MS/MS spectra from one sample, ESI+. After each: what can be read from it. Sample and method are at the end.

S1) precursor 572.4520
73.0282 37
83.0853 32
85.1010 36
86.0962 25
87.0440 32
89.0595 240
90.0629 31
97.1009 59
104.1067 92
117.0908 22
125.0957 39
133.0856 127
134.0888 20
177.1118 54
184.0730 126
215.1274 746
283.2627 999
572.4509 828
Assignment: Peaks explained: 283.2627 C18H35O2+, 215.1274 C11H19O4+, 104.1067 C5H14NO+. Ion formula probably C32H62NO7+. (p = 0.67) The spectrum may be mixed. Observed at 144 s. Collision energy 35.
Candidates for C32H62NO7 [M]+, with the chance of each: CCCCCCCCCCCCCCCC(=O)OCC[N+](C)(CCO)CCOC(=O)CCCCCCCC(=O)O (in silico): 0.14; something else: 0.86

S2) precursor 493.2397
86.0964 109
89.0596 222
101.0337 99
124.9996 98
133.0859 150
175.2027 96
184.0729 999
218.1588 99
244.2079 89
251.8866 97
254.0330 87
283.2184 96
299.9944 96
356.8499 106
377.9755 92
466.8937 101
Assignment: By mass alone: 133.0859 C6H13O3+, 101.0337 C3H5N2O2+, 89.0596 C4H9O2+, 86.0964 C5H12N+. No formula scored well. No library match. Observed at 145 s. Collision energy 35.

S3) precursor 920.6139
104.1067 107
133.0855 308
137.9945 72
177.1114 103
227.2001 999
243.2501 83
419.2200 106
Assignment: By mass alone: 133.0855 C6H13O3+, 104.1067 C5H14NO+. No formula scored well. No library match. The spectrum may be mixed. Observed at 146 s. Collision energy 35.

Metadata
Organism: Homo sapiens
Instrument: Obitrap ID-X Tribrid
Sample metadata: time: 2-10 days (fresh, pre-placement); method: reversed-phase C18, positive ESI, lipidomics; clinical group: deceased body donor; material: tibial bone; decomposition stage: Fresh
Study: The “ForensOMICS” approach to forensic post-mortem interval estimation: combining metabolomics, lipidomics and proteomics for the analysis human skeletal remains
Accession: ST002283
